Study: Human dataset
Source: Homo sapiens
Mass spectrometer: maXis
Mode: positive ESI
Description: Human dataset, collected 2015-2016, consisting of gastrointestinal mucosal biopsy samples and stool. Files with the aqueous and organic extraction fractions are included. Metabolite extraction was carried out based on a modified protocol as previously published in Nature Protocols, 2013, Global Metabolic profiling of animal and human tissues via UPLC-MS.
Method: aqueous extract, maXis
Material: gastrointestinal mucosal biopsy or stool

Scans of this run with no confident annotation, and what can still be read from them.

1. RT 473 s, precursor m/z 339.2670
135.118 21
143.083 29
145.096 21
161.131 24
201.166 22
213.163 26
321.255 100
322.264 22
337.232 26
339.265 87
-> Unassigned.

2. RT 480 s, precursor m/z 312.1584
131.049 17 C9H7O+
138.091 13 C8H12NO+
141.070 100 C11H9+
141.128 17 C9H17O+
142.072 22
169.065 99 C12H9O+
170.067 17
197.060 28 C13H9O2+
199.073 25
227.069 39 C14H11O3+ (C5H11N lost)
-> [M+H]+ of C19H21NO3; best candidate, uncertain: Piperettine, O=C(C=CC=CC=Cc1ccc2c(c1)OCO2)N1CCCCC1. Class: Benzodioxoles. Confidence 0.51.
Candidates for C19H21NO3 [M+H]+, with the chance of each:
- Piperettine, O=C(C=CC=CC=Cc1ccc2c(c1)OCO2)N1CCCCC1, p=0.51
- something else, p=0.49

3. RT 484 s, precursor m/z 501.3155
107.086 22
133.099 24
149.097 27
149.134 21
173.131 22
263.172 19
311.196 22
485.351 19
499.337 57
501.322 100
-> By mass alone: 107.086 C8H11+.

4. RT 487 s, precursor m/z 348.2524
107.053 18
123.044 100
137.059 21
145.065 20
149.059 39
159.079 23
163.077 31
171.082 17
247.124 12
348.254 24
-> Ion formula C21H34NO3+; adduct and structure open.

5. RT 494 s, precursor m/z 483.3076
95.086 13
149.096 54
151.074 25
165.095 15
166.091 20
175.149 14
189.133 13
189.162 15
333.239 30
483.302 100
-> By mass alone: 149.096 C10H13O+, 95.086 C7H11+.

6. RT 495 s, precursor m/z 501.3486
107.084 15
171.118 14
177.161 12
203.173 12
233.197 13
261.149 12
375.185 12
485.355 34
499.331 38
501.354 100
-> Unknown.

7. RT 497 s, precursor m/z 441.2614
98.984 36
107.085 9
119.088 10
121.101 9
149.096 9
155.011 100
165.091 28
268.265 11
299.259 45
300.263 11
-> By mass alone: 165.091 C10H13O2+, 149.096 C10H13O+, 121.101 C9H13+, 107.085 C8H11+.

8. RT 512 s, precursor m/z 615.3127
133.093 12
135.116 13 C10H15+
148.072 22 C4H10N3O3+
202.083 57
203.083 12
311.132 24 C11H20N4NaO5+
315.168 100 C16H24N2NaO3+
316.171 16
327.166 60 C14H23N4O5+
615.310 18 C33H44N4NaO6+ (precursor)
-> C33H44N4NaO6+; most likely C33H44N4O6 as [M+Na]+. No structure assigned. Another ion of the same compound would help confirm this. Confidence 0.77.
